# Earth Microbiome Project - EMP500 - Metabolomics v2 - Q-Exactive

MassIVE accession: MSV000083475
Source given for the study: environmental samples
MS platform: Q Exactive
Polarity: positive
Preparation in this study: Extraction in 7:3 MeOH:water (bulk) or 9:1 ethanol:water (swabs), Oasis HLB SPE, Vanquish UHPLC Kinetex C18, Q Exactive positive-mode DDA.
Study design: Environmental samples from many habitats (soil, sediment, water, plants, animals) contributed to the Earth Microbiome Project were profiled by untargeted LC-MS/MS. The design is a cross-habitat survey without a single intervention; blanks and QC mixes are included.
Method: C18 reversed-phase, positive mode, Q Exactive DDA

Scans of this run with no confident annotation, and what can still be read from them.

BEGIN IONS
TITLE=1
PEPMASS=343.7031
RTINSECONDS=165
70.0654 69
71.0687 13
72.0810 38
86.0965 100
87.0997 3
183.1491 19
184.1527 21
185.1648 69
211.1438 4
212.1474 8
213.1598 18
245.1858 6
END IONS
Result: Fragments with one fitting formula: 86.0965 C5H12N+, 72.0810 C4H10N+, 70.0654 C4H8N+. Commonly read as 86.0965 (leucine or isoleucine immonium), 70.0654 (proline immonium), though other structures fit.

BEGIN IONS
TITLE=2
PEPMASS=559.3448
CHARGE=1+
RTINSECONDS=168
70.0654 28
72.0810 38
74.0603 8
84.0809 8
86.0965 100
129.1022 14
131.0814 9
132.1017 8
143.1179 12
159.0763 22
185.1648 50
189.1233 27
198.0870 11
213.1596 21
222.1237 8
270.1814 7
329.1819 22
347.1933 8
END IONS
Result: Ranked ion formulas (unconfirmed): C25H47N6O8+ (score 0.66, explains 100%). If right, neutral C25H46N6O8, [M+H]+. Under C25H47N6O8+: assigned ions: 347.1933 C14H27N4O6+, 329.1819 C14H25N4O5+, 270.1814 C13H24N3O3+, 222.1237 C11H16N3O2+, 213.1596 C11H21N2O2+, 198.0870 C8H12N3O3+, 189.1233 C8H17N2O3+, 185.1648 C10H21N2O+, 159.0763 C6H11N2O3+, 143.1179 C7H15N2O+, 132.1017 C6H14NO2+, 131.0814 C5H11N2O2+, 129.1022 C6H13N2O+, 86.0965 C5H12N+, 84.0809 C5H10N+, 74.0603 C3H8NO+, 72.0810 C4H10N+, 70.0654 C4H8N+.

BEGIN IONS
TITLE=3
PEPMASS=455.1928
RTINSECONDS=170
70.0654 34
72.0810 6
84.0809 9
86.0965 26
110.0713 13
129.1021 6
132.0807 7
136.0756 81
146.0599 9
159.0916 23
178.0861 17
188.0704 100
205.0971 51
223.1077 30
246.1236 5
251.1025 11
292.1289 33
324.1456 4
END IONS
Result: [M+H]+ of C23H26N4O6; probably NC(CO)C(=O)NC(Cc1ccc(O)cc1)C(=O)NC(Cc1c[nH]c2ccccc12)C(=O)O or a near isomer. Likely class: Polypeptides.
Ranked candidates for C23H26N4O6 [M+H]+: NC(CO)C(=O)NC(Cc1ccc(O)cc1)C(=O)NC(Cc1c[nH]c2ccccc12)C(=O)O 70%; something else 30%
Peak formulas, by exact mass: 70.0654 C4H8N+; 72.0810 C4H10N+; 84.0809 C5H10N+; 86.0965 C5H12N+; 110.0713 C5H8N3+; 129.1021 C6H13N2O+; 132.0807 C9H10N+; 136.0756 C8H10NO+; 146.0599 C9H8NO+; 159.0916 C10H11N2+; 178.0861 C10H12NO2+; 188.0704 C11H10NO2+; 205.0971 C11H13N2O2+; 223.1077 C11H15N2O3+; 246.1236 C13H16N3O2+; 251.1025 C12H15N2O4+; 292.1289 C14H18N3O4+ (C9H9NO2 lost)

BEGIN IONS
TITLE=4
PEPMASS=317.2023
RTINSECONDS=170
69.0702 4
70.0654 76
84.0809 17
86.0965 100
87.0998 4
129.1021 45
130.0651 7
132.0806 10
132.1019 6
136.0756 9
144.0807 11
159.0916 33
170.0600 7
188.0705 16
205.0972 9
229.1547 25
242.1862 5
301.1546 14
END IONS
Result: Fragments with one fitting formula: 159.0916 C10H11N2+, 144.0807 C10H10N+, 132.1019 C6H14NO2+, 132.0806 C9H10N+, 130.0651 C9H8N+, 129.1021 C6H13N2O+, 86.0965 C5H12N+, 84.0809 C5H10N+, 70.0654 C4H8N+. Commonly read as 159.0916 (tryptophan immonium), 86.0965 (leucine or isoleucine immonium), 84.0809 (lysine or pipecolate immonium), though other structures fit.

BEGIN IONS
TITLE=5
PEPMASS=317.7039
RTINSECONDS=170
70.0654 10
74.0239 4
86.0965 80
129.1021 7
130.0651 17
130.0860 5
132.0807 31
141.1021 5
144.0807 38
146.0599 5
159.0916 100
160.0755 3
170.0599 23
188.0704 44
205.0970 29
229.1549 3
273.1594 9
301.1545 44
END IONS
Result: Fragments with one fitting formula: 86.0965 C5H12N+, 70.0654 C4H8N+. Commonly read as 86.0965 (leucine or isoleucine immonium), though other structures fit.

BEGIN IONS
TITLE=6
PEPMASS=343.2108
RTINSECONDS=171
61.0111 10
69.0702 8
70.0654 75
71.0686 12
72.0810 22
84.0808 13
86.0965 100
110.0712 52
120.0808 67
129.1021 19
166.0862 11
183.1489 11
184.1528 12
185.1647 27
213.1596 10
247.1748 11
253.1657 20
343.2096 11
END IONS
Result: Fragments with one fitting formula: 129.1021 C6H13N2O+, 120.0808 C8H10N+, 110.0712 C5H8N3+, 86.0965 C5H12N+, 84.0808 C5H10N+, 72.0810 C4H10N+, 70.0654 C4H8N+, 69.0702 C5H9+. Commonly read as 120.0808 (phenylalanine immonium), 110.0712 (histidine immonium), 86.0965 (leucine or isoleucine immonium), though other structures fit.

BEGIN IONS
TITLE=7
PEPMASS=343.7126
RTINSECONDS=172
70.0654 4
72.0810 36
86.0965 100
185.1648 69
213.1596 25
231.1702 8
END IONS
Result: Fragments with one fitting formula: 86.0965 C5H12N+, 72.0810 C4H10N+. Commonly read as 86.0965 (leucine or isoleucine immonium), though other structures fit.

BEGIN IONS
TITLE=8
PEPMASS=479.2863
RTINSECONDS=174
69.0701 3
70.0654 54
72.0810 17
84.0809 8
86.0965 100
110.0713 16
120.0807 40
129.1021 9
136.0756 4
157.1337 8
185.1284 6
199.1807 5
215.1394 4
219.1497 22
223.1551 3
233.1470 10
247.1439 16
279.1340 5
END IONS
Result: Ranked ion formulas (unconfirmed): C24H39N4O6+ (score 0.32, explains 96%). Fragments with one fitting formula: 157.1337 C8H17N2O+, 129.1021 C6H13N2O+, 120.0807 C8H10N+, 110.0713 C5H8N3+, 86.0965 C5H12N+, 84.0809 C5H10N+, 72.0810 C4H10N+, 70.0654 C4H8N+. Commonly read as 120.0807 (phenylalanine immonium), 110.0713 (histidine immonium), 86.0965 (leucine or isoleucine immonium), though other structures fit.

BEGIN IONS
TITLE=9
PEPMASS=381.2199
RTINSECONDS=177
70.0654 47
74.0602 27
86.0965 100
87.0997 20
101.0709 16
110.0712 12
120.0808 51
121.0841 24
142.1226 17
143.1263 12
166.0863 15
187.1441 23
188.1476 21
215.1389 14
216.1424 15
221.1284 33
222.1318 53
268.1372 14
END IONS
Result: Ranked ion formulas (unconfirmed): C20H33N2O3S+ (score 0.79, explains 75%). If right, neutral C20H32N2O3S, [M+H]+. Under C20H33N2O3S+: assigned ions: 268.1372 C14H22NO2S+, 222.1318 C13H20NS+, 221.1284 C12H17N2O2+, 216.1424 C11H22NOS+, 215.1389 C10H19N2O3+, 188.1476 C10H22NS+, 187.1441 C9H19N2O2+, 166.0863 C9H12NO2+, 142.1226 C8H16NO+, 120.0808 C8H10N+, 101.0709 C4H9N2O+, 86.0965 C5H12N+, 74.0602 C3H8NO+, 70.0654 C4H8N+.

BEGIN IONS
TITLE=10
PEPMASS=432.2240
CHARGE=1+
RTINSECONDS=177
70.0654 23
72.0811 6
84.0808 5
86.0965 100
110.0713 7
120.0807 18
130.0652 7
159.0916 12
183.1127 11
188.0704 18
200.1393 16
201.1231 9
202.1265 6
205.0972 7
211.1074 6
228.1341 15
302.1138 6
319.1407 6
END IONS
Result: Ion C21H30N5O5+, likely [M+H]+ of C21H29N5O5; structure open. Likely class: Polypeptides. This scan alone may not settle the call.
Ranked candidates for C21H29N5O5 [M+H]+: CCC(C)C(NC(=O)C(N)CC(N)=O)C(=O)NC(Cc1c[nH]c2ccccc12)C(=O)O 6%; CC(C)CC(NC(=O)C(N)CC(N)=O)C(=O)NC(Cc1c[nH]c2ccccc12)C(=O)O 4%; something else 90%
Peak formulas, by exact mass: 70.0654 C4H8N+; 72.0811 C4H10N+; 84.0808 C5H10N+; 86.0965 C5H12N+; 110.0713 C5H8N3+; 120.0807 C8H10N+; 130.0652 C9H8N+; 159.0916 C10H11N2+; 183.1127 C9H15N2O2+; 188.0704 C11H10NO2+; 200.1393 C9H18N3O2+; 201.1231 C9H17N2O3+; 205.0972 C11H13N2O2+; 211.1074 C10H15N2O3+; 228.1341 C10H18N3O3+; 302.1138 C15H16N3O4+ (C6H14N2O lost); 319.1407 C15H19N4O4+ (C6H11NO lost)

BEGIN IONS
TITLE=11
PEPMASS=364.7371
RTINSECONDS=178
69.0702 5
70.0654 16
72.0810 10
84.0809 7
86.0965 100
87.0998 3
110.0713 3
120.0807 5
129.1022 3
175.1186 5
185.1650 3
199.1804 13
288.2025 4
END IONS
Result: Fragments with one fitting formula: 120.0807 C8H10N+, 86.0965 C5H12N+, 84.0809 C5H10N+, 72.0810 C4H10N+, 70.0654 C4H8N+, 69.0702 C5H9+. Commonly read as 86.0965 (leucine or isoleucine immonium), 70.0654 (proline immonium), though other structures fit.

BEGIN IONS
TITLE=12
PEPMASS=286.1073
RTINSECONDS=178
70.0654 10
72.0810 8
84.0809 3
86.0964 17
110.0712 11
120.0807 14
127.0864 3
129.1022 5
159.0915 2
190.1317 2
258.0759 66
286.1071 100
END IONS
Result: Best ion formula, uncertain: C16H16NO4+.
Peak formulas, by exact mass: 70.0654 C4H8N+; 72.0810 C4H10N+; 84.0809 C5H10N+; 120.0807 C8H10N+ (C8H6O4 lost); 258.0759 C14H12NO4+ (C2H4 lost); 286.1071 C16H16NO4+ (precursor)

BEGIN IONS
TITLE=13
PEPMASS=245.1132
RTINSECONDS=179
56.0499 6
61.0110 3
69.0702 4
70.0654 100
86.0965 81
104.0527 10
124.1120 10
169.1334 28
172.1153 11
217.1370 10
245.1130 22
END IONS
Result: Best ion formula, uncertain: C10H17N2O5+. Likely class: Carboxylic acids and derivatives.
Ranked candidates for C10H16N2O5 [M+H]+: Prolylglutamic acid, O=C(O)CCC(NC(=O)C1CCCN1)C(=O)O 13%; Glu-Pro, NC(CCC(=O)O)C(=O)N1CCCC1C(=O)O 3%; something else 84%
Peak formulas, by exact mass: 56.0499 C3H6N+ (C7H11NO5 lost); 69.0702 C5H9+ (C5H8N2O5 lost); 70.0654 C4H8N+ (C6H9NO5 lost); 86.0965 C5H12N+ (C5H5NO5 lost); 124.1120 C8H14N+ (C2H3NO5 lost); 245.1130 C10H17N2O5+ (precursor)

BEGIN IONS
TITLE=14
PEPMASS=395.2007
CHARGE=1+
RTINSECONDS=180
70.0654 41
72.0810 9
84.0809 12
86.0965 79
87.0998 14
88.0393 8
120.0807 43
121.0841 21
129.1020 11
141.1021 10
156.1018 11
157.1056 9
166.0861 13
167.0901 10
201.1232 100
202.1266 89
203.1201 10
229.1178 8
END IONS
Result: Ion C19H28N3O6+, likely [M+H]+ of C19H27N3O6; structure open. Likely class: Polypeptides. The selected precursor is its M+1 isotope peak.

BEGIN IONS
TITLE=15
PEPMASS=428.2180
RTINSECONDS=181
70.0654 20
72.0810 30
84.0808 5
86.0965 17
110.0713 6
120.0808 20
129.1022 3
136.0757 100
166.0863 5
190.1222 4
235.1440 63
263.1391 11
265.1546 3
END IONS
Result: [M+H]+ of C23H29N3O5; probably Tyr-Val-Phe, CC(C)C(NC(=O)C(N)Cc1ccc(O)cc1)C(=O)NC(Cc1ccccc1)C(=O)O or a near isomer. Likely class: Carboxylic acids and derivatives.
Ranked candidates for C23H29N3O5 [M+H]+: Tyr-Val-Phe, CC(C)C(NC(=O)C(N)Cc1ccc(O)cc1)C(=O)NC(Cc1ccccc1)C(=O)O 71%; something else 29%
Peak formulas, by exact mass: 70.0654 C4H8N+; 72.0810 C4H10N+; 84.0808 C5H10N+; 86.0965 C5H12N+; 110.0713 C5H8N3+; 120.0808 C8H10N+; 136.0757 C8H10NO+; 166.0863 C9H12NO2+; 235.1440 C13H19N2O2+ (C10H11NO3 lost); 263.1391 C14H19N2O3+ (C9H11NO2 lost)

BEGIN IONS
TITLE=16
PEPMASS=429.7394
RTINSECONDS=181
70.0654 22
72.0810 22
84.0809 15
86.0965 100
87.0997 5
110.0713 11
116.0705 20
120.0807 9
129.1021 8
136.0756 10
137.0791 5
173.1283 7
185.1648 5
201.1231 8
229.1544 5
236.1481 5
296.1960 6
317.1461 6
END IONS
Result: Fragments with one fitting formula: 173.1283 C8H17N2O2+, 136.0756 C8H10NO+, 129.1021 C6H13N2O+, 120.0807 C8H10N+, 116.0705 C5H10NO2+, 110.0713 C5H8N3+, 86.0965 C5H12N+, 84.0809 C5H10N+, 72.0810 C4H10N+, 70.0654 C4H8N+. Commonly read as 86.0965 (leucine or isoleucine immonium), 70.0654 (proline immonium), though other structures fit.

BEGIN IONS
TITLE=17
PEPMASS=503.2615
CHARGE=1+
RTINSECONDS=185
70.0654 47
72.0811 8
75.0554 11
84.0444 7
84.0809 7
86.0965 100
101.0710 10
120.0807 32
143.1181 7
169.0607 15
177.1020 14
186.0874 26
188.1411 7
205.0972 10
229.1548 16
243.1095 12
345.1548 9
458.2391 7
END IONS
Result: Best ion formula, uncertain: C24H35N6O6+.
Peak formulas, by exact mass: 70.0654 C4H8N+; 72.0811 C4H10N+; 75.0554 C2H7N2O+; 84.0444 C4H6NO+; 84.0809 C5H10N+; 86.0965 C5H12N+; 101.0710 C4H9N2O+; 120.0807 C8H10N+; 143.1181 C7H15N2O+; 169.0607 C7H9N2O3+; 177.1020 C10H13N2O+; 186.0874 C7H12N3O3+; 205.0972 C11H13N2O2+; 229.1548 C11H21N2O3+; 243.1095 C9H15N4O4+; 345.1548 C17H21N4O4+ (C7H14N2O2 lost); 458.2391 C23H32N5O5+ (CH3NO lost)

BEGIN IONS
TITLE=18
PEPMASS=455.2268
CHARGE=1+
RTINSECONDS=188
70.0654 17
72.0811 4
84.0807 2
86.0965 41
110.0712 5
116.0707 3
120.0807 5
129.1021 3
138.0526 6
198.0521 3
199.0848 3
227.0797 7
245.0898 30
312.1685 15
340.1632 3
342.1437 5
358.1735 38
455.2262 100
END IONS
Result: Ion C22H32N4NaO5+, likely [M+Na]+ of C22H32N4O5; structure open.
Peak formulas, by exact mass: 70.0654 C4H8N+; 72.0811 C4H10N+; 84.0807 C5H10N+; 86.0965 C5H12N+; 110.0712 C5H8N3+; 116.0707 C5H10NO2+; 120.0807 C8H10N+; 129.1021 C6H13N2O+; 138.0526 C5H9NNaO2+; 198.0521 C10H9NNaO2+; 199.0848 C10H12N2NaO+; 227.0797 C11H12N2NaO2+; 245.0898 C11H14N2NaO3+; 312.1685 C16H23N3NaO2+ (C6H9NO3 lost); 340.1632 C17H23N3NaO3+ (C5H9NO2 lost); 358.1735 C17H25N3NaO4+ (C5H7NO lost); 455.2262 C22H32N4NaO5+ (precursor)

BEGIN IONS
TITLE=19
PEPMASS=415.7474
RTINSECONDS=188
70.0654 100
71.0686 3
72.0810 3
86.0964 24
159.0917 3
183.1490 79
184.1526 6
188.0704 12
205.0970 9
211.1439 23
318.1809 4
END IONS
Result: Fragments with one fitting formula: 86.0964 C5H12N+, 70.0654 C4H8N+. Commonly read as 86.0964 (leucine or isoleucine immonium), 70.0654 (proline immonium), though other structures fit.

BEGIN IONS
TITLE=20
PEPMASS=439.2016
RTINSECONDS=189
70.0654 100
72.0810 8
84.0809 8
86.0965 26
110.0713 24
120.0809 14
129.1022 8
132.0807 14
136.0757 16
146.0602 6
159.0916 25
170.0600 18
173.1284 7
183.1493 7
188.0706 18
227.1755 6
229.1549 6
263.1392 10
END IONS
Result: Ranked ion formulas (unconfirmed): C28H27N2O3+ (score 0.58, explains 90%); C20H31N4O5S+ (score 0.12, explains 100%). If right, neutral C28H26N2O3, [M+H]+. Under C28H27N2O3+: peaks explained: 263.1392 C14H19N2O3+, 188.0706 C11H10NO2+, 173.1284 C8H17N2O2+, 170.0600 C11H8NO+, 159.0916 C10H11N2+, 146.0602 C9H8NO+, 136.0757 C8H10NO+, 132.0807 C9H10N+, 129.1022 C6H13N2O+, 120.0809 C8H10N+, 86.0965 C5H12N+, 84.0809 C5H10N+, 72.0810 C4H10N+, 70.0654 C4H8N+.

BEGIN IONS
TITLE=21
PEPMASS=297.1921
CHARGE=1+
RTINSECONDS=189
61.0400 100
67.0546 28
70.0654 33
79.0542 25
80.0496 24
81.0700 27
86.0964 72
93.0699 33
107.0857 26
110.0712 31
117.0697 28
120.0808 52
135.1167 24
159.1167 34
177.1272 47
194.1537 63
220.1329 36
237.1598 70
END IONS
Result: Ranked ion formulas (unconfirmed): C14H25N4O3+ (score 0.84, explains 100%). If right, neutral C14H24N4O3, [M+H]+. Under C14H25N4O3+: peaks explained: 237.1598 C13H21N2O2+, 220.1329 C13H18NO2+, 194.1537 C12H20NO+, 177.1272 C12H17O+, 159.1167 C12H15+, 135.1167 C10H15+, 120.0808 C8H10N+, 117.0697 C9H9+, 110.0712 C5H8N3+, 107.0857 C8H11+, 93.0699 C7H9+, 86.0964 C5H12N+, 81.0700 C6H9+, 80.0496 C5H6N+, 79.0542 C6H7+, 70.0654 C4H8N+, 67.0546 C5H7+.

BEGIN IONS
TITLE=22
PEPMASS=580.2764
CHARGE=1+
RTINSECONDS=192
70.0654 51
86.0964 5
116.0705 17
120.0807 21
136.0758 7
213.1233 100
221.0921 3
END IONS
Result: Fragments with one fitting formula: 136.0758 C8H10NO+, 120.0807 C8H10N+, 116.0705 C5H10NO2+, 86.0964 C5H12N+, 70.0654 C4H8N+. Commonly read as 120.0807 (phenylalanine immonium), 70.0654 (proline immonium), though other structures fit.

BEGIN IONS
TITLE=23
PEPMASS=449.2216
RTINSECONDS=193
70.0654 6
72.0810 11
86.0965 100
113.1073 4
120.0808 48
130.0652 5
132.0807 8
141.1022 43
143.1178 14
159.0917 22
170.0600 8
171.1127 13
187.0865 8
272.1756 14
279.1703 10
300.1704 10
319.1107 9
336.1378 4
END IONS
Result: [M+H]+ of C22H32N4O4S; a weak lead is CSCCC(NC(=O)C(Cc1c[nH]c2ccccc12)NC(=O)C(N)CC(C)C)C(=O)O or something close to it. Likely class: Polypeptides.
Ranked candidates for C22H32N4O4S [M+H]+: CCC(C)C(N)C(=O)NC(Cc1c[nH]c2ccccc12)C(=O)NC(CCSC)C(=O)O 18%; CSCCC(NC(=O)C(Cc1c[nH]c2ccccc12)NC(=O)C(N)CC(C)C)C(=O)O 5%; something else 77%
Peak formulas, by exact mass: 70.0654 C4H8N+; 72.0810 C4H10N+; 86.0965 C5H12N+; 113.1073 C6H13N2+; 120.0808 C8H10N+; 130.0652 C9H8N+; 132.0807 C9H10N+; 141.1022 C7H13N2O+; 143.1178 C7H15N2O+; 159.0917 C10H11N2+; 171.1127 C8H15N2O2+; 187.0865 C11H11N2O+; 272.1756 C16H22N3O+ (C6H11NO3S lost); 279.1703 C15H23N2O3+ (C7H10N2OS lost); 300.1704 C17H22N3O2+ (C5H11NO2S lost); 319.1107 C16H19N2O3S+ (C6H14N2O lost); 336.1378 C16H22N3O3S+ (C6H11NO lost)

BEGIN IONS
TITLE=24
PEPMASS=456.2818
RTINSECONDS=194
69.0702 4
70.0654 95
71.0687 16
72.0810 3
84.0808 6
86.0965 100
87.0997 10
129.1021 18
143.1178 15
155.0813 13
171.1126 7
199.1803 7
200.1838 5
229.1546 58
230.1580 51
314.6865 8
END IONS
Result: Ion C21H38N5O6+, likely [M+H]+ of C21H37N5O6; structure open.
Peak formulas, by exact mass: 70.0654 C4H8N+; 84.0808 C5H10N+; 86.0965 C5H12N+; 129.1021 C6H13N2O+; 143.1178 C7H15N2O+; 155.0813 C7H11N2O2+; 171.1126 C8H15N2O2+; 199.1803 C11H23N2O+; 229.1546 C11H21N2O3+

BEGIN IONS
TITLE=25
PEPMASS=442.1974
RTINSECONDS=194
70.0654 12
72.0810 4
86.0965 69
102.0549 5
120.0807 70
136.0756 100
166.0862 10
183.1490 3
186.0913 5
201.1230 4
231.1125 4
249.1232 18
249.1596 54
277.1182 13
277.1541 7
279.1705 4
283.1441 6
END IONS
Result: [M+H]+ of C23H27N3O6; a weak lead is Glu-Phe-Phe, NC(CCC(=O)O)C(=O)NC(Cc1ccccc1)C(=O)NC(Cc1ccccc1)C(=O)O or something close to it.
Ranked candidates for C23H27N3O6 [M+H]+: Glu-Phe-Phe, NC(CCC(=O)O)C(=O)NC(Cc1ccccc1)C(=O)NC(Cc1ccccc1)C(=O)O 9%; Phe-Glu-Phe, NC(Cc1ccccc1)C(=O)NC(CCC(=O)O)C(=O)NC(Cc1ccccc1)C(=O)O 5%; something else 86%
Peak formulas, by exact mass: 70.0654 C4H8N+; 72.0810 C4H10N+; 86.0965 C5H12N+; 102.0549 C4H8NO2+; 120.0807 C8H10N+; 136.0756 C8H10NO+; 166.0862 C9H12NO2+; 186.0913 C12H12NO+; 249.1232 C13H17N2O3+ (C10H11NO3 lost); 249.1596 C14H21N2O2+ (C9H7NO4 lost); 277.1182 C14H17N2O4+ (C9H11NO2 lost); 277.1541 C15H21N2O3+ (C8H7NO3 lost); 283.1441 C17H19N2O2+ (C6H9NO4 lost)
